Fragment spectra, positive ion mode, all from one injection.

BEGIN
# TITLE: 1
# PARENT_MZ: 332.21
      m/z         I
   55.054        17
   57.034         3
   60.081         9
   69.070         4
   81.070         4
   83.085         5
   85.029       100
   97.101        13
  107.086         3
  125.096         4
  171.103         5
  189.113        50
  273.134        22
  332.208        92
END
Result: Small ions: 97.101 C7H13+, 85.029 C4H5O2+, 83.085 C6H11+, 60.081 C3H10N+, 55.054 C4H7+. Possible markers: 85.029 (the acylcarnitine marker). Retention time: 521 s.

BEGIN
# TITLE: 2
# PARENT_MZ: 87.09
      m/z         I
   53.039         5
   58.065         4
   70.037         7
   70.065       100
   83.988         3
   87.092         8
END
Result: Small ions: 70.065 C4H8N+. Possible markers: 70.065 (proline immonium). Retention time: 521 s.

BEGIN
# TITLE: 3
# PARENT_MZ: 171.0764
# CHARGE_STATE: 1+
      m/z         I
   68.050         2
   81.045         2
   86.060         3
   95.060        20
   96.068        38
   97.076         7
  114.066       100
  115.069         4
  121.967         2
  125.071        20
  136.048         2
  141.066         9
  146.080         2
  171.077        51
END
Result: Small ions: 141.066 C6H9N2O2+, 125.071 C6H9N2O+, 97.076 C5H9N2+, 95.060 C5H7N2+. Retention time: 522 s.

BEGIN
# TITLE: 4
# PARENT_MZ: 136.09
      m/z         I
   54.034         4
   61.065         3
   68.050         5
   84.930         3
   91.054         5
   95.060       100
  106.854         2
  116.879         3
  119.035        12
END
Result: Not annotated. Retention time: 522 s.

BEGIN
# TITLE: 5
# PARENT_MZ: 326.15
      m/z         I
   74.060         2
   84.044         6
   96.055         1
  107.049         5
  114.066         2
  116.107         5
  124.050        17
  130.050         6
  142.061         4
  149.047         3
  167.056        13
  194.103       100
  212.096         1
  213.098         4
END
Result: Small ions: 84.044 C4H6NO+. Retention time: 522 s.

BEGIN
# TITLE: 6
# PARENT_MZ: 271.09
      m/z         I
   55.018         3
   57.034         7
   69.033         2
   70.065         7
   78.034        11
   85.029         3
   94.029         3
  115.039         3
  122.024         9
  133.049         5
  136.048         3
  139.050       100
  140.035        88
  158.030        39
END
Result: Small ions: 133.049 C5H9O4+, 78.034 C5H4N+, 70.065 C4H8N+, 57.034 C3H5O+. Retention time: 523 s.

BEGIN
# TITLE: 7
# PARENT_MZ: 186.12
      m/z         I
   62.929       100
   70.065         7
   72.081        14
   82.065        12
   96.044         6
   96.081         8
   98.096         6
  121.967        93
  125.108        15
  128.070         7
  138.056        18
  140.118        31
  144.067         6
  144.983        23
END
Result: Small ions: 125.108 C7H13N2+, 72.081 C4H10N+. Retention time: 524 s.

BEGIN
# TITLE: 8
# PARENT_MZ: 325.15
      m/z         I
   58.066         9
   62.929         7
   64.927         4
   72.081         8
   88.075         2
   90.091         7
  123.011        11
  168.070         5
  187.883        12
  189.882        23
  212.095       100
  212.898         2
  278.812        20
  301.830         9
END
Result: Small ions: 90.091 C4H12NO+, 72.081 C4H10N+, 58.066 C3H8N+. Retention time: 524 s.

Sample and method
Sample origin: Homo sapiens
Instrument: Q Exactive
Extract: chloroform/methanol/water (1:3:1)
Smoking: NonSmoker
Method: pHILIC, Q Exactive, positive mode MS/MS
Clinical group: resistant hypertension patients
Material: urine
Title: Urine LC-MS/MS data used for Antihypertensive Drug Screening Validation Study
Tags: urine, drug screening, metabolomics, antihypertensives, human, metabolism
